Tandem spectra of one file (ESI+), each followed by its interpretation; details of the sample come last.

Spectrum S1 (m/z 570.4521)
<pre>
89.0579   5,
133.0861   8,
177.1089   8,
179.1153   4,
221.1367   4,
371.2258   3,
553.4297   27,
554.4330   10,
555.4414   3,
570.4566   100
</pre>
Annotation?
Losses from the precursor: NH3 to 553.4297. Low-mass fragments fit 89.0579 C4H9O2+. RT = 6.6 min

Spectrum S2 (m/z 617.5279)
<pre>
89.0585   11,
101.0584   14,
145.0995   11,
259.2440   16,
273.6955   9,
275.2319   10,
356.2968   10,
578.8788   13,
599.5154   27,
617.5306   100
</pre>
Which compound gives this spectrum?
Losses from the precursor: H2O to 599.5154. Low-mass fragments fit 89.0585 C4H9O2+. RT = 7.5 min

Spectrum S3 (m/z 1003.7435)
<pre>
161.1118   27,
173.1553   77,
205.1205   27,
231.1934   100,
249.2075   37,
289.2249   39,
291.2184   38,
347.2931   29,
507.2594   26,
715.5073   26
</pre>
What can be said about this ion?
Low-mass fragments fit 173.1553 C10H21O2+. RT = 8.4 min

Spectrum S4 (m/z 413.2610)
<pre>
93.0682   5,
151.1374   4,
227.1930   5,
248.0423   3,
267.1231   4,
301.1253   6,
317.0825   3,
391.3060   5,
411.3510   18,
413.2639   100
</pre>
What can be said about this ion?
Best ion formula, uncertain: C24H38NaO4+. A better scan would help confirm this. RT = 8.4 min

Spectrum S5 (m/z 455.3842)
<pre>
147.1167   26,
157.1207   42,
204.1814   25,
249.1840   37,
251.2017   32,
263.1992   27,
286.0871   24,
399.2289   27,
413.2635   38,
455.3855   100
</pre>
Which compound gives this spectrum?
No annotation. RT = 8.4 min

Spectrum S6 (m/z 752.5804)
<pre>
187.1058   8,
227.1986   100 C14H27O2+,
228.1985   30,
359.2746   7,
613.4750   9,
640.4464   13,
640.9498   12,
651.0640   6,
750.4990   5,
752.5842   70 C40H82NO11+ (precursor)
</pre>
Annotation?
Tentatively CCCCCCCCCCCC(=O)OCCOCCOCCOCCOCCOCCOCCOCCOC(=O)CCCCCCCCCCC or a related isomer (C40H78O11, [M+NH4]+). A better scan would help confirm this. RT = 9.1 min.
Candidates for C40H78O11 [M+NH4]+, with the chance of each: CCCCCCCCCCCC(=O)OCCOCCOCCOCCOCCOCCOCCOCCOC(=O)CCCCCCCCCCC 66%; other 34%

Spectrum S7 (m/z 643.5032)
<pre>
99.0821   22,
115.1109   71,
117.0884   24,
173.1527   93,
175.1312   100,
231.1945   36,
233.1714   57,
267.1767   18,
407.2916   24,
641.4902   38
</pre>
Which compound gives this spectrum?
Low-mass fragments fit 99.0821 C6H11O+. RT = 9.3 min

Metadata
Organism: Homo sapiens
Instrument: maXis
Preparation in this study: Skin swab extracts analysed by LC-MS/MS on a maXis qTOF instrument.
Sample metadata: material: skin swab extract
Dataset: skin swabs
Repository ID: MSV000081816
